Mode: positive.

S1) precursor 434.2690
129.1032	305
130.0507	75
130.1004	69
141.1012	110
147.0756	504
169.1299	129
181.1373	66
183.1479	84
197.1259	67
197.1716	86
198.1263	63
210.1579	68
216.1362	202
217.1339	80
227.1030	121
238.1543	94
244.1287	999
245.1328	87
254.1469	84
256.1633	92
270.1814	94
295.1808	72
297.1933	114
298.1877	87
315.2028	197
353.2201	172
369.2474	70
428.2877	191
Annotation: By mass alone: 147.0756 C5H11N2O3+, 129.1032 C6H13N2O+. No confident formula. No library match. It comes off at 3.5 min.

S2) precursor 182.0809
77.0411	49
91.0538	866	C7H7+ benzyl/tropylium
92.0577	88
93.0450	37
94.0526	34
95.0498	560	C6H7O+ (*c1ccc(O)cc1)
103.0548	52	C8H7+
105.0423	129
107.0488	252	C7H7O+ hydroxybenzyl
108.0823	38
109.0622	66
118.0641	83	C8H8N+
119.0489	716	C8H7O+
120.0535	91
123.0437	588	C7H7O2+
124.0481	35
135.0540	45
135.0925	116
136.0752	971	C8H10NO+ tyrosine immonium
137.0762	65
139.0499	193
140.0558	57
147.0442	114	C9H7O2+
148.0388	112	C8H6NO2+
163.0865	999
164.0869	86
Annotation: Likely Tyrosine, NC(Cc1ccc(O)cc1)C(=O)O (C9H11NO3, [M+H]+). Likely class: Carboxylic acids and derivatives. (p = 0.87). It comes off at 0.4 min.
Chance of each structure for C9H11NO3 [M+H]+: Tyrosine, NC(Cc1ccc(O)cc1)C(=O)O (87%); other (13%)

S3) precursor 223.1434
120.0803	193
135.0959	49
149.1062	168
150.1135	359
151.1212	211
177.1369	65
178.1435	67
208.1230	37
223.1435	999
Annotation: Neutral losses: CH2O2 to 177.1369. By mass alone: 120.0803 C8H10N+. Commonly read as 120.0803 (phenylalanine immonium), though other structures fit. No confident formula. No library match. It comes off at 0.9 min.

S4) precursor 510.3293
70.0676	21
116.0693	60
169.1357	29
171.1494	211	C9H19N2O+
172.1546	23
197.1291	56	C10H17N2O2+
199.1435	291	C10H19N2O2+
200.1469	36
213.1228	999	C10H17N2O3+
214.1256	127
312.1921	21
Annotation: Likely CC(C)C(N)C(=O)NC(C(=O)NC(C(=O)N1CCCC1C(=O)N1CCCC1C(=O)O)C(C)C)C(C)C or a close isomer (C25H43N5O6, [M+H]+). (p = 0.78). It comes off at 3.3 min.
Chance of each structure for C25H43N5O6 [M+H]+: CC(C)C(N)C(=O)NC(C(=O)NC(C(=O)N1CCCC1C(=O)N1CCCC1C(=O)O)C(C)C)C(C)C (78%); other (22%)

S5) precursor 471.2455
84.0448	229	C4H6NO+
101.0724	163
110.0714	589	C5H8N3+
120.0806	178	C8H10N+
130.0490	999	C5H8NO3+
147.0759	771	C5H11N2O3+
166.0598	896	C7H8N3O2+
167.0651	147
167.0793	124
170.0440	123	C7H8NO4+
178.1332	160	C10H16N3+
217.1326	690	C13H17N2O+
218.1360	114
223.1562	423
230.1126	130	C9H16N3O4+
234.1241	510	C12H16N3O2+
235.1206	253	C13H17NO3+•
245.1278	672	C14H17N2O2+
246.1309	129
248.1241	311	C9H18N3O5+
251.1501	966
252.1528	146
263.1124	164
316.1648	529	C19H24O4+•
317.1669	113
333.1923	191
364.1768	208	C19H26NO6+
444.2220	205	C19H32N4O8+•
Annotation: Tentative composition C21H35N4O8+. This ion alone may not settle the call. (p = 0.51). It comes off at 3.2 min.

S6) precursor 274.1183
91.0533	152	C7H7+
110.0707	999	C5H8N3+
111.0754	96
156.0761	414	C6H10N3O2+
228.1162	45
Annotation: Tentatively O=C(Cc1ccccc1)NC(Cc1cnc[nH]1)C(=O)O (C14H15N3O3, [M+H]+). (p = 0.62). It comes off at 0.7 min.
Chance of each structure for C14H15N3O3 [M+H]+: O=C(Cc1ccccc1)NC(Cc1cnc[nH]1)C(=O)O (62%); other (38%)

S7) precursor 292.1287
84.0440	158	C4H6NO+
103.0534	95	C8H7+
107.0496	99	C7H7O+
120.0805	999	C8H10N+
130.0489	40	C5H8NO3+
131.0480	66	C9H7O+
132.0869	38
136.0722	88	C3H10N3O3+
144.0796	81	C10H10N+
146.0170	37
146.0615	230
149.0569	49
159.0918	49	C10H11N2+
166.0836	134
170.0602	38
183.0910	47	C12H11N2+
186.0907	206	C12H12NO+
188.0705	366	C11H10NO2+
232.0954	117	C13H14NO3+
Annotation: Ion formula C14H18N3O4+; adduct and structure open. Likely class: Carboxylic acids and derivatives. A better scan would help confirm this. (p = 0.96). It comes off at 1.5 min.
Chance of each structure for C14H17N3O4 [M+H]+: NC(CO)C(=O)NC(Cc1c[nH]c2ccccc12)C(=O)O (30%); Trp-Ser, NC(Cc1c[nH]c2ccccc12)C(=O)NC(CO)C(=O)O (3%); other (67%)

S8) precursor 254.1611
98.0610	68	C5H8NO+
110.0696	20
125.0701	186	C6H9N2O+
136.0750	26
167.1175	219	C9H15N2O+
168.1226	25
194.1298	68	C10H16N3O+
195.1121	999	C10H15N2O2+
196.1162	133
254.1608	119	C11H20N5O2+ (precursor)
Annotation: Tentatively Verpacamide A, NC(N)=NCCCC1NC(=O)C2CCCN2C1=O or a related isomer (C11H19N5O2, [M+H]+). Likely class: Carboxylic acids and derivatives. (p = 0.58). It comes off at 0.4 min.
Chance of each structure for C11H19N5O2 [M+H]+: Verpacamide A, NC(N)=NCCCC1NC(=O)C2CCCN2C1=O (58%); other (42%)

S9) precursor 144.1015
58.0680	7
68.0503	40	C4H6N+
72.0813	5
82.0653	6
83.0602	8
84.0809	117	C5H10N+
85.0844	6
97.0762	178
98.0833	20
99.0425	7
102.0548	45	C4H8NO2+
128.0708	7
144.1014	999	C7H14NO2+ (precursor)
Annotation: Tentative composition C7H14NO2+. (p = 0.53). It comes off at 0.3 min.

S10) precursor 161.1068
91.0539	38
115.0540	125	C9H7+
116.0528	27
117.0676	216
118.0657	38
128.0512	21
129.0588	28
143.0724	424	C10H9N+•
144.0798	999	C10H10N+
145.0828	139
155.0579	110
156.0612	21
Annotation: Likely Tryptamine, NCCc1c[nH]c2ccccc12 (C10H12N2, [M+H]+). Likely class: Indoles and derivatives. (p = 0.83). It comes off at 1.2 min.
Chance of each structure for C10H12N2 [M+H]+: Tryptamine, NCCc1c[nH]c2ccccc12 (83%); other (17%)

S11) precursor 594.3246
70.0657	50	C4H8N+
127.0865	50	C6H11N2O+
133.0610	21
155.0809	721	C7H11N2O2+
156.0839	47
183.1489	470	C10H19N2O+
184.1517	53
211.1439	41	C11H19N2O2+
213.0867	54
224.1385	40
230.1133	738
231.1159	84
240.1707	194	C12H22N3O2+
241.1739	25
252.1337	437	C12H18N3O3+
253.1363	59
268.1653	45	C13H22N3O3+
337.2235	999
338.2261	218
339.2283	29
365.2179	563
366.2210	129
434.2763	51
440.2506	40
462.2715	43	C23H36N5O5+
497.2718	30
577.2989	57	C27H41N6O8+
594.3249	632	C27H44N7O8+ (precursor)
Annotation: Tentatively CCC(C)C(NC(=O)C1CCCN1C(=O)CNC(=O)C1CCCN1)C(=O)N1CCCC1C(=O)NC(CC(N)=O)C(=O)O or a related isomer (C27H43N7O8, [M+H]+). (p = 0.69). It comes off at 3.2 min.
Chance of each structure for C27H43N7O8 [M+H]+: CCC(C)C(NC(=O)C1CCCN1C(=O)CNC(=O)C1CCCN1)C(=O)N1CCCC1C(=O)NC(CC(N)=O)C(=O)O (69%); CC(C)CC(NC(=O)C1CCCN1C(=O)CNC(=O)C1CCCN1)C(=O)N1CCCC1C(=O)NC(CC(N)=O)C(=O)O (in silico) (4%); other (27%)

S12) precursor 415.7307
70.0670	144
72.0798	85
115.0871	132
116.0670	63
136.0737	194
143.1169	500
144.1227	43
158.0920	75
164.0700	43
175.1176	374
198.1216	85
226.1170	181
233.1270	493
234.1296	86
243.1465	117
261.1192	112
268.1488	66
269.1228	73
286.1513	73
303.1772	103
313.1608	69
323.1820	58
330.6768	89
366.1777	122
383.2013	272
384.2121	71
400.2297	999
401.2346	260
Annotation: By mass alone: 115.0871 C5H11N2O+, 72.0798 C4H10N+. No confident formula. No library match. It comes off at 2.9 min.

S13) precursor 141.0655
58.0683	45
68.0508	292
81.0450	683	C4H5N2+
82.0498	43
84.0807	329
93.0453	159	C5H5N2+
94.0498	24
95.0599	451	C5H7N2+
96.0639	46
97.0760	999	C5H9N2+
98.0831	79
102.0552	106	C4H8NO2+
121.0405	155
123.0541	148	C6H7N2O+
124.0587	40
139.0465	33
Annotation: Ion C6H9N2O2+, likely [M+H]+ of C6H8N2O2; structure open. (p = 0.86). It comes off at 0.3 min.

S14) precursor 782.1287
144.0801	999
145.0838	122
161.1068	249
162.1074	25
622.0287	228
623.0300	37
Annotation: By mass alone: 161.1068 C10H13N2+, 144.0801 C10H10N+. No confident formula. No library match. It comes off at 1.2 min.

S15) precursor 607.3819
116.0702	33
169.1331	213	C9H17N2O+
170.1352	26
197.1281	604	C10H17N2O2+
198.1311	65
213.1230	999	C10H17N2O3+
214.1266	113
296.1966	857	C15H26N3O3+
297.1994	163
298.2049	20
312.1913	57	C15H26N3O4+
367.2705	134
368.2723	28
393.2507	32
395.2657	358
396.2696	97
492.3189	41	C25H42N5O5+
607.3816	93	C30H51N6O7+ (precursor)
Annotation: Tentatively CC(C)C(NC(=O)C1CCCN1)C(=O)NC(C(=O)NC(C(=O)N1CCCC1C(=O)N1CCCC1C(=O)O)C(C)C)C(C)C or a related isomer (C30H50N6O7, [M+H]+). Likely class: Polypeptides. (p = 0.65). It comes off at 3.6 min.
Chance of each structure for C30H50N6O7 [M+H]+: CC(C)C(NC(=O)C1CCCN1)C(=O)NC(C(=O)NC(C(=O)N1CCCC1C(=O)N1CCCC1C(=O)O)C(C)C)C(C)C (65%); CC(C)C(N)C(=O)N1CCCC1C(=O)NC(C(=O)NC(C(=O)N1CCCC1C(=O)N1CCCC1C(=O)O)C(C)C)C(C)C (in silico) (4%); other (31%)

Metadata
Source given for the study: food fermentation metagenome
Instrument: maXis
Preparation in this study: Standard ethanol extraction; C18 reversed-phase UHPLC on a Bruker maXis Impact, positive polarity LC-MS/MS.
Material: washed cheese
Extract: ethanol
Food category: Cheese_cow_semi_hard_or_soft
Method: C18 RP-UHPLC, positive, maXis Impact
Dataset: GFOP - Food - Plate7 cheese
Tags: Global FoodOmics Food cheese untargeted
MassIVE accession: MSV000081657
